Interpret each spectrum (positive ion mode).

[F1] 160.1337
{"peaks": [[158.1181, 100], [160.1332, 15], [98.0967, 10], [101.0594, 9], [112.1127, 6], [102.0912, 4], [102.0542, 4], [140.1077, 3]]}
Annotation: Ion formula C8H18NO2+; adduct and structure open. Eluted at 0.3 min.

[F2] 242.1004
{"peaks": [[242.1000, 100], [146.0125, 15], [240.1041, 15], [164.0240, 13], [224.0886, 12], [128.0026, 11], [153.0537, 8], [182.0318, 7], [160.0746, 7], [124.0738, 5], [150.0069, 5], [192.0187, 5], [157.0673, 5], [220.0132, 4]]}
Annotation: Ion formula C9H17NNaO5+; adduct and structure open. This ion alone may not settle the call. Eluted at 0.8 min.

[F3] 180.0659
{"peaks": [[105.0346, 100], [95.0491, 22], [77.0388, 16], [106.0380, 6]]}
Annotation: Tentative composition C9H10NO3+. This spectrum alone may not be enough to confirm it. Eluted at 1.8 min.

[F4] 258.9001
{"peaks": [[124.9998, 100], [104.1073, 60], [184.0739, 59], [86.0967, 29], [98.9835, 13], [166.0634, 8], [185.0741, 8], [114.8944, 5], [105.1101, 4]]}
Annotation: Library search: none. No confident formula. Eluted at 0.2 min.

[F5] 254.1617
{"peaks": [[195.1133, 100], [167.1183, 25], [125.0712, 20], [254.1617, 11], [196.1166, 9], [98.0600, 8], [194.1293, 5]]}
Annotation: Tentatively Verpacamide A, NC(N)=NCCCC1NC(=O)C2CCCN2C1=O or a related isomer (C11H19N5O2, [M+H]+). Estimated probability 0.68. Eluted at 0.4 min.
Peak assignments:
m/z 254.1617 precursor
m/z 195.1133 C10H15N2O2+ (loss of CH5N3)
m/z 194.1293 C10H16N3O+ (loss of CH4N2O)
m/z 167.1183 C9H15N2O+ (loss of C2H5N3O)
m/z 125.0712 C6H9N2O+
m/z 98.0600 C5H8NO+
Ranked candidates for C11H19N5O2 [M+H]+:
Verpacamide A, NC(N)=NCCCC1NC(=O)C2CCCN2C1=O, p=0.68
none of these, p=0.32

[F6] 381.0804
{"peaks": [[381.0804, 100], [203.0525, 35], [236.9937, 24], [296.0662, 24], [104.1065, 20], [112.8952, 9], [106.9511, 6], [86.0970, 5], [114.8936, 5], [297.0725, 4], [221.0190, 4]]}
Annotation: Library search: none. No confident formula. By mass alone: 104.1065 C5H14NO+, 86.0970 C5H12N+. Eluted at 0.2 min.

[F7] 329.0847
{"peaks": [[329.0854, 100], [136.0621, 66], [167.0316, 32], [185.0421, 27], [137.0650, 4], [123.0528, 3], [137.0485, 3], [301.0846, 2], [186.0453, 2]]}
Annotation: Ion formula C12H18NaO9+; adduct and structure open. This scan alone may not settle the call. Eluted at 0.4 min.

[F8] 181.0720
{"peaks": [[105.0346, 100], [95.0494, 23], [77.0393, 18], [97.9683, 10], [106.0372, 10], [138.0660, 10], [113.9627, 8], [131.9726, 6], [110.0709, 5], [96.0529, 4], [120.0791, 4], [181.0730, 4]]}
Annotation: Tentative composition C7H9N4O2+. Eluted at 1.7 min.

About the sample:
Source given for the study: food metagenome
Mass spectrometer: maXis
Preparation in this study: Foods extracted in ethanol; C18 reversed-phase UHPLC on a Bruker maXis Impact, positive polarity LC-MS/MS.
Study design: Untargeted LC-MS/MS metabolomics of simple and complex foods extracted in ethanol, part of a global food survey (plate 1). Samples were run at different dilutions alongside solvent blanks and standard mixes.
Material: food
Extract: ethanol
Method: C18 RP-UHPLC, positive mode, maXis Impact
Dose: 1x dilution
Dataset: FOOD Project - Plate 1
Repository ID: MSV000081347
